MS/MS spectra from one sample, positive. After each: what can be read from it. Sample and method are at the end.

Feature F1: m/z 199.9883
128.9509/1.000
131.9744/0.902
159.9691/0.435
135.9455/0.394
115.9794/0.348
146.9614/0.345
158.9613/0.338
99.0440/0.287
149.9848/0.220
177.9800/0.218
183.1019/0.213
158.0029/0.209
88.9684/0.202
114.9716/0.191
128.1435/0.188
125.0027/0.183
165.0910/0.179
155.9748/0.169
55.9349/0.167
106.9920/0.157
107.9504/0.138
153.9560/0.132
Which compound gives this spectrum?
Reads as inorganic or metal-containing ion. RT = 1.9 min

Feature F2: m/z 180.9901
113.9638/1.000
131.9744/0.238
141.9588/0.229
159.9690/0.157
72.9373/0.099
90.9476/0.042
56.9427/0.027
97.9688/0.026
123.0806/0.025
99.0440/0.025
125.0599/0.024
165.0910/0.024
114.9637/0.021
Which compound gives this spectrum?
Reads as inorganic or metal-containing ion. A better scan would help confirm this. RT = 1.9 min

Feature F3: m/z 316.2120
102.0914/1.000 <C5H12NO+>
316.2116/0.360 <C16H30NO5+ (precursor)>
123.1169/0.211 <C9H15+>
87.0441/0.106 <C4H7O2+>
62.0604/0.082 <C2H8NO+>
91.8887/0.049
81.0700/0.048 <C6H9+>
103.0945/0.042
123.1286/0.040
132.1183/0.040
197.8077/0.039
246.0193/0.038
147.0391/0.038
202.2509/0.038
299.7692/0.037
163.1255/0.035
93.0415/0.034
72.0749/0.033
61.0708/0.032
71.0227/0.029
Which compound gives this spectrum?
Ion C16H30NO5+, likely [M+H]+ of C16H29NO5; structure open. A better scan would help confirm this. RT = 2.1 min.
Possible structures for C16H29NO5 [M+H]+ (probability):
  COC(=O)CCC(=O)OCCN1C(C)(C)CC(O)CC1(C)C 0.09
  CC1(C)CC(OC(=O)CCCC(=O)O)CC(C)(C)N1CCO (in silico) 0.03
  other 0.88

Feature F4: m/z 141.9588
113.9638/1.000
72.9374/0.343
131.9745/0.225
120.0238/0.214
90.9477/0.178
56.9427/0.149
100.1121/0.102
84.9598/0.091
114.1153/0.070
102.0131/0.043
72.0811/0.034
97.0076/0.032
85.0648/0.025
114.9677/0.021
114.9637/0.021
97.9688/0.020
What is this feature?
Reads as inorganic or metal-containing ion. RT = 2.3 min

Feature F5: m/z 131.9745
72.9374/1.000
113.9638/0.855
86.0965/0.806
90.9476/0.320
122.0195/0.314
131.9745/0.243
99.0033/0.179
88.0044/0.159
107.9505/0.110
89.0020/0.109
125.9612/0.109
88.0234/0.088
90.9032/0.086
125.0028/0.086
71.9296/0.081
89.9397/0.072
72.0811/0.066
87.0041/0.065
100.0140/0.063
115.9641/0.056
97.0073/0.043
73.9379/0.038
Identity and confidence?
Probably not a sample metabolite as such: iron adduct ion, FeC2H6NO2+. RT = 1.8 min

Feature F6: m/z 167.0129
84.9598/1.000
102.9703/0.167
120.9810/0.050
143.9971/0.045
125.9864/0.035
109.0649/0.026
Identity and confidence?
Reads as inorganic or metal-containing ion. RT = 2.1 min

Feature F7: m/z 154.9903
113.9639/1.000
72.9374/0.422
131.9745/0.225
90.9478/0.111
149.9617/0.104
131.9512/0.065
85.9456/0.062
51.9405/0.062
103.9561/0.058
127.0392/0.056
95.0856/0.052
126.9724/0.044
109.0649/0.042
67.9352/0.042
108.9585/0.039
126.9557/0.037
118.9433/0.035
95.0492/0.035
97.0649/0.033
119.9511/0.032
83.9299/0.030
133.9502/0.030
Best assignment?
Reads as inorganic or metal-containing ion. RT = 1.9 min

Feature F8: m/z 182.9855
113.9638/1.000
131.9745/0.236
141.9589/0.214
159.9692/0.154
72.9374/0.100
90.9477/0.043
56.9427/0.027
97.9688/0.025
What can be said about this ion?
Reads as inorganic or metal-containing ion. RT = 2.1 min

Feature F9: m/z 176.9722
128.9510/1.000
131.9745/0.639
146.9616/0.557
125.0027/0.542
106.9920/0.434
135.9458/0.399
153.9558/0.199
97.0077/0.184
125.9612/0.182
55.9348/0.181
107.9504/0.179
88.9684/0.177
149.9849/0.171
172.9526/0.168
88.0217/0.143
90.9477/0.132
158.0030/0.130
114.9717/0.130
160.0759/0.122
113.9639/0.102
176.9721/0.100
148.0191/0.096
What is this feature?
Reads as inorganic or metal-containing ion. RT = 1.8 min

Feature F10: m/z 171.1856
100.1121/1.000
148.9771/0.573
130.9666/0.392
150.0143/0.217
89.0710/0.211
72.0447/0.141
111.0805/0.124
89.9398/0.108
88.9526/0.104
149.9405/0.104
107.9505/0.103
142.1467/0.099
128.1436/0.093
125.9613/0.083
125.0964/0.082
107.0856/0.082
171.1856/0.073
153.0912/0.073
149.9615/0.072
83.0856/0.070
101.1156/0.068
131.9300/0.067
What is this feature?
Ion formula probably C10H23N2+. A better scan would help confirm this. Much of the strong signal is not assigned to this ion. RT = 2.2 min

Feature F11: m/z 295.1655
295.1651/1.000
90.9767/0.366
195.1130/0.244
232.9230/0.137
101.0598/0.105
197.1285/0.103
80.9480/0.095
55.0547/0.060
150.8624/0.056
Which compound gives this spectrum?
Ion formula C15H23N2O4+; adduct and structure open. A better scan would help confirm this. RT = 2.1 min

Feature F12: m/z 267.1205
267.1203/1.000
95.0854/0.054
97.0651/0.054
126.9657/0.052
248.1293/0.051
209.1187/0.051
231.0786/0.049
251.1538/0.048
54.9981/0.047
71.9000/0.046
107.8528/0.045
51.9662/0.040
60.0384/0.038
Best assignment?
Ion formula probably C12H20NaO5+. A better scan would help confirm this. RT = 2.3 min

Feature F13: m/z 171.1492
100.1121/1.000 <C6H14N+ loss of C3H5NO>
148.9771/0.495
130.9667/0.391
171.1493/0.226 <C9H19N2O+ (precursor)>
89.0710/0.182 <C3H9N2O+ loss of C6H10>
150.0142/0.176
142.1467/0.149
111.0806/0.139 <C7H11O+ loss of C2H8N2>
107.9504/0.125
88.9526/0.115
109.1013/0.113 <C8H13+ loss of CH6N2O>
89.9398/0.112
125.0964/0.100 <C8H13O+ loss of CH6N2>
72.0446/0.099 <C3H6NO+ loss of C6H13N>
149.9404/0.097
83.0856/0.093 <C6H11+ loss of C3H8N2O>
122.0195/0.087
130.0082/0.084
71.0494/0.079 <C4H7O+>
132.0039/0.073
149.9615/0.073
67.0546/0.072 <C5H7+>
What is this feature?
Ion C9H19N2O+, likely [M+H]+ of C9H18N2O; structure open. RT = 2.3 min

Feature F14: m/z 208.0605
162.0549/1.000 <C9H8NO2+ loss of CH2O2>
84.9597/0.253
184.9696/0.145
143.9971/0.106
163.0584/0.096
125.9863/0.086
91.8893/0.061
190.0502/0.053 <C10H8NO3+ loss of H2O>
208.0609/0.047 <C10H10NO4+ (precursor)>
149.0602/0.044 <C9H9O2+ loss of CHNO2>
154.0541/0.043
64.0161/0.043
191.0439/0.041
185.1970/0.038
55.9673/0.038
Best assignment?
Ion C10H10NO4+, likely [M+H]+ of C10H9NO4; structure open. A better scan would help confirm this. RT = 2.1 min

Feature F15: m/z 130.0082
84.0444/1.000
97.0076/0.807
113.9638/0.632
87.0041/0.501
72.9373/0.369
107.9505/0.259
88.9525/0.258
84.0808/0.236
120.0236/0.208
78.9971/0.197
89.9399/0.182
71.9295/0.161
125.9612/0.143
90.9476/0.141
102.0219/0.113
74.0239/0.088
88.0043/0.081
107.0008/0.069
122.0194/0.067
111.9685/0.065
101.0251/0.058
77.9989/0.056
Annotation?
Not annotated. RT = 1.9 min

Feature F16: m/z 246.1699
124.0871/1.000
95.0491/0.760 <C6H7O+>
153.0913/0.633 <C9H13O2+ loss of C3H11NO2>
224.9272/0.380
211.1327/0.315 <C12H19O3+ loss of H2O + NH3>
99.0440/0.219 <C5H7O2+>
169.1227/0.165 <C10H17O2+ loss of C2H7NO2>
86.0965/0.144 <C5H12N+>
212.1365/0.108
109.0649/0.098 <C7H9O+>
193.8757/0.094
171.0655/0.084
91.8877/0.084
211.0970/0.084
96.0523/0.082
208.9200/0.074
244.2368/0.071
60.9230/0.070
154.0945/0.066
109.8628/0.066
229.0448/0.064
135.0807/0.063 <C9H11O+>
Annotation?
Ion formula probably C12H24NO4+. A better scan would help confirm this. RT = 2.1 min

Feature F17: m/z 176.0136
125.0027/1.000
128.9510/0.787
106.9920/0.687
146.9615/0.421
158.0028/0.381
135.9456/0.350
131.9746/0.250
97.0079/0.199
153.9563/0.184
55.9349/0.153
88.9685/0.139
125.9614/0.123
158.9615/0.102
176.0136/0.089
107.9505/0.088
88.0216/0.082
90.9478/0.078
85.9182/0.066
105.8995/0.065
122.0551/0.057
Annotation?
Reads as inorganic or metal-containing ion. A better scan would help confirm this. RT = 2.2 min

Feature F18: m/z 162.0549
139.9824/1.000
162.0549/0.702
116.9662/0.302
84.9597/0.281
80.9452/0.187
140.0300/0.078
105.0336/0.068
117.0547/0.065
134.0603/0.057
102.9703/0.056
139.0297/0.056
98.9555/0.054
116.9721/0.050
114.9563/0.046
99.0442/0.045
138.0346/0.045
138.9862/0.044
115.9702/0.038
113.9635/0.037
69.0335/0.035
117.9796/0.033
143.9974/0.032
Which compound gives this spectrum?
Probably not a sample metabolite as such: magnesium adduct ion, MgC3H12N3OS+. RT = 1.9 min

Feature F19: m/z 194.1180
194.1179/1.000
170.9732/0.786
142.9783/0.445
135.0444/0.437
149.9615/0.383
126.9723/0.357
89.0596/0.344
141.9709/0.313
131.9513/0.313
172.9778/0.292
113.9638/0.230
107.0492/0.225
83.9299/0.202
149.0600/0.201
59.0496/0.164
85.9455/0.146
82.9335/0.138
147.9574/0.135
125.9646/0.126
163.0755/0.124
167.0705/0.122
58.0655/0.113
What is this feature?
Ion formula probably C11H16NO2+. A better scan would help confirm this. Much of the strong signal is not assigned to this ion. RT = 2.3 min

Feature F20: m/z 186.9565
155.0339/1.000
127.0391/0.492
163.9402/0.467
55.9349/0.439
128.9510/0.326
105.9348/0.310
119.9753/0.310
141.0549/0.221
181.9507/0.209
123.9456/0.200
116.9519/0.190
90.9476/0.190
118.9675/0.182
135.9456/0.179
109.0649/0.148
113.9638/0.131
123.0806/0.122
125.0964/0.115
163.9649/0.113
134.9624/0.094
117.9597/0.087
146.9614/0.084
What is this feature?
Probably not a sample metabolite as such: iron adduct ion, FeC4H5NO4+. RT = 1.9 min

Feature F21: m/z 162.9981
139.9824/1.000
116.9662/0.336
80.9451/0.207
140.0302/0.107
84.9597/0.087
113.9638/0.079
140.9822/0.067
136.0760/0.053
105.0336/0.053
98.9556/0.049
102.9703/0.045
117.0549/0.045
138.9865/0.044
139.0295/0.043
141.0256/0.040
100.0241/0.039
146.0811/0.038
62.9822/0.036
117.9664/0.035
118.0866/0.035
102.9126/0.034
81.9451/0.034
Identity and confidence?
Reads as inorganic or metal-containing ion. RT = 2.2 min

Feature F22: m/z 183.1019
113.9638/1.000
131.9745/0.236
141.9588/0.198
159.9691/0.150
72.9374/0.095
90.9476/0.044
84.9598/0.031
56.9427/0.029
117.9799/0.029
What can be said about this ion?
Reads as inorganic or metal-containing ion. RT = 2.0 min

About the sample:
Organism: Homo sapiens
Instrument: Q Exactive
Sample: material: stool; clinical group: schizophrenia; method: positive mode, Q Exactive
Title: Schizophrenia and aging study
